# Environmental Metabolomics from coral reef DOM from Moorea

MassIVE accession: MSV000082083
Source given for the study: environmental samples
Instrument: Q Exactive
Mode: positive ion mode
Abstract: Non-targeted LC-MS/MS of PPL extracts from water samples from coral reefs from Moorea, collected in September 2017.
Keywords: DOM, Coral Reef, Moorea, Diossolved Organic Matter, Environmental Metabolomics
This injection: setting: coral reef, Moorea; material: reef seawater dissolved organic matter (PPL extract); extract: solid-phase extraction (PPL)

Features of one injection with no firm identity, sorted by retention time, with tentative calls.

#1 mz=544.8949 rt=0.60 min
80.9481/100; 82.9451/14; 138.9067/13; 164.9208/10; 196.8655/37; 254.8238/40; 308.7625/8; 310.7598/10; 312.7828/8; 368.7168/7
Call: Likely inorganic or metal-containing ion. (p = 0.80)

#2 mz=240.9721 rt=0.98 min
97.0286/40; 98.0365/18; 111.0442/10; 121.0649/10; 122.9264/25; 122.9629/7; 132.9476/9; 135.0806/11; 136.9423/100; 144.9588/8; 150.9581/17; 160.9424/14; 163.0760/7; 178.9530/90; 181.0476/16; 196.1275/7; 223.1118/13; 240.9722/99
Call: No annotation.

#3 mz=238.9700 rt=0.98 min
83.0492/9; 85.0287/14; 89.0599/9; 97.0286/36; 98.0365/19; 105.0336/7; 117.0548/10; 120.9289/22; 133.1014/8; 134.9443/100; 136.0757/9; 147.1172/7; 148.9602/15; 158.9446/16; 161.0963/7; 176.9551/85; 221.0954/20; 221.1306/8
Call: Tentative formulas, best first: C10H8BrO2+ (67% of fragment height).

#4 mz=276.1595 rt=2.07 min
84.0447/1 <C4H6NO+>; 85.0286/1 <C4H5O2+>; 111.0443/1 <C6H7O2+>; 126.0550/1 <C6H8NO2+>; 138.0552/1 <C7H8NO2+>; 148.1120/1 <C10H14N+>; 168.0664/1 <C8H10NO3+>; 202.1074/2; 216.1391/1 <C14H18NO+ loss of C2H4O2>; 230.1180/1 <C14H16NO2+ loss of C2H6O>; 232.1341/1 <C14H18NO2+ loss of C2H4O>; 241.1073/1; 258.1145/1; 258.1233/1; 258.1483/3 <C16H20NO2+ loss of H2O>; 259.1453/1; 262.0347/3; 276.1599/100 <C16H22NO3+ precursor>
Call: Tentative composition C16H22NO3+. (p = 0.79)

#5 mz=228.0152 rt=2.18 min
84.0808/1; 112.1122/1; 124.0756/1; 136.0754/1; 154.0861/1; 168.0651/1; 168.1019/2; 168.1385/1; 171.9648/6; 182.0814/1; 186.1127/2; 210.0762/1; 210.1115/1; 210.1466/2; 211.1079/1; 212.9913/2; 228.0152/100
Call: No confident match or formula.

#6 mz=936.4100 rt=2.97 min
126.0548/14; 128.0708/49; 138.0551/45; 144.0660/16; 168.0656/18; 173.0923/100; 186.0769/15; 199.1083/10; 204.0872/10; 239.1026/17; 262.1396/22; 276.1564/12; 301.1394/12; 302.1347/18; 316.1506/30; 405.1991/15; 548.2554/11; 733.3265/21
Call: Fragments with one fitting formula: 173.0923 C7H13N2O3+, 168.0656 C8H10NO3+, 144.0660 C6H10NO3+, 138.0551 C7H8NO2+, 128.0708 C6H10NO2+, 126.0548 C6H8NO2+.

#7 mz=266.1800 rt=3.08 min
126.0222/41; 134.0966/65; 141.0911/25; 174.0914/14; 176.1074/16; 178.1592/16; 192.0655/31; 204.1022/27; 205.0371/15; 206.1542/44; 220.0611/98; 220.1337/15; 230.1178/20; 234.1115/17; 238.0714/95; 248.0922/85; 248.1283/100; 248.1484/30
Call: No confident match or formula.

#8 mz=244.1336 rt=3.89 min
97.1013/6 <C7H13+>; 101.0599/4 <C5H9O2+>; 102.0552/23 <C4H8NO2+>; 107.0493/100 <C7H7O+>; 125.0962/6 <C8H13O+>; 138.0916/52 <C8H12NO+>; 144.0894/7; 166.0863/13 <C9H12NO2+ loss of C6H6>; 170.1180/5; 184.0970/13; 198.1128/8; 212.0922/19; 226.1077/5; 244.1338/25 <C15H18NO2+ precursor>
Call: Likely formula C15H17NO2 ([M+H]+, ion C15H18NO2+). A better scan would help confirm this. (p = 0.75)

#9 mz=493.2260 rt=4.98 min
79.0546/5 <C6H7+>; 83.0494/10 <C5H7O+>; 95.0855/9 <C7H11+>; 105.0704/6 <C8H9+>; 107.0854/5 <C8H11+>; 109.0649/12 <C7H9O+>; 119.0857/11 <C9H11+>; 123.0807/5 <C8H11O+>; 135.0807/6 <C9H11O+>; 147.0806/6 <C10H11O+>; 165.0914/5 <C10H13O2+>; 267.1389/6 <C18H19O2+>; 411.1834/7 <C15H32NaO11+ loss of C5H6O>; 435.2191/13; 457.1435/6; 461.1537/12; 475.1538/18; 493.2258/100 <C20H38NaO12+ precursor>
Call: Likely formula C20H38O12 ([M+Na]+, ion C20H38NaO12+). Another ion of the same compound would help confirm this. (p = 0.77)

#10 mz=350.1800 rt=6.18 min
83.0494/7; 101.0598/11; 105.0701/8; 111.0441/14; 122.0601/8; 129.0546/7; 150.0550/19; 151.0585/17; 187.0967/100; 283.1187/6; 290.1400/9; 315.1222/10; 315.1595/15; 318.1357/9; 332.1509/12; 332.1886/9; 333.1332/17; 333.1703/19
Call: Fragments with one fitting formula: 129.0546 C6H9O3+, 122.0601 C7H8NO+, 111.0441 C6H7O2+, 105.0701 C8H9+, 101.0598 C5H9O2+, 83.0494 C5H7O+.

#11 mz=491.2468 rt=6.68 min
93.0700/3 <C7H9+>; 95.0496/3 <C6H7O+>; 107.0859/3 <C8H11+>; 109.0651/3 <C7H9O+>; 119.0860/3 <C9H11+>; 121.1015/2 <C9H13+>; 145.1019/3 <C11H13+>; 157.1021/3 <C12H13+>; 161.0971/3 <C11H13O+>; 163.0759/2 <C10H11O2+>; 173.0970/3 <C12H13O+>; 180.0668/3; 188.1080/3; 230.1182/10; 262.1440/11; 447.3482/3; 473.2245/2; 491.2490/100 <C21H40NaO11+ precursor>
Call: Likely formula C21H40O11 ([M+Na]+, ion C21H40NaO11+). Class: Carboxylic acids and derivatives. Another ion of the same compound would help confirm this. (p = 0.89)

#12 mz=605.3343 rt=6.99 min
89.0600/5; 111.0443/4 <C6H7O2+>; 133.0861/4; 357.1815/100 <C20H25N2O4+>; 480.2474/6; 481.2547/4; 605.3309/31 <C34H45N4O6+ precursor>
Call: Likely formula C34H44N4O6 ([M+H]+, ion C34H45N4O6+). Class: Tetrapyrroles and derivatives. (p = 0.76)

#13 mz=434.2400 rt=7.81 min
81.0700/13 <C6H9+>; 93.0701/15 <C7H9+>; 95.0858/14 <C7H11+>; 101.0599/20 <C5H9O2+>; 111.0443/39 <C6H7O2+>; 121.1013/13 <C9H13+>; 123.0806/14 <C8H11O+>; 129.0545/42 <C6H9O3+>; 133.1013/18 <C10H13+>; 135.0807/13 <C9H11O+>; 147.0651/22 <C6H11O4+>; 161.0965/13 <C11H13O+>; 183.1017/13 <C10H15O3+>; 199.0968/43 <C10H15O4+>; 201.1118/42 <C10H17O4+>; 357.1720/13; 399.2037/100; 417.1904/20
Call: Likely formula C20H32O9 ([M+NH4]+, ion C20H36NO9+). (p = 0.97)

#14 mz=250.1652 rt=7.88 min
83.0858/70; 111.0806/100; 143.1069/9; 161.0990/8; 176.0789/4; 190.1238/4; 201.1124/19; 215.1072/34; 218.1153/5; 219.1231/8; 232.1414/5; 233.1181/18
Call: Fragments with one fitting formula: 143.1069 C8H15O2+, 83.0858 C6H11+.

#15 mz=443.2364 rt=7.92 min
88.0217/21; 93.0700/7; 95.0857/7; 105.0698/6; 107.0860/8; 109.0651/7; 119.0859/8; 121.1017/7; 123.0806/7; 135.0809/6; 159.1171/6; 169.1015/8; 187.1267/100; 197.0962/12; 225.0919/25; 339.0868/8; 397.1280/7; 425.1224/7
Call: Tentative formulas, best first: C25H35N2O3S+ (88% of fragment height). If right, neutral C25H34N2O3S, [M+H]+. If C25H35N2O3S+: fragments: 225.0919 C15H13O2+, 187.1267 C9H19N2S+, 169.1015 C13H13+, 159.1171 C12H15+, 135.0809 C9H11O+, 123.0806 C8H11O+, 121.1017 C9H13+, 119.0859 C9H11+, 109.0651 C7H9O+, 107.0860 C8H11+, 105.0698 C8H9+, 95.0857 C7H11+, 93.0700 C7H9+, 88.0217 C3H6NS+.
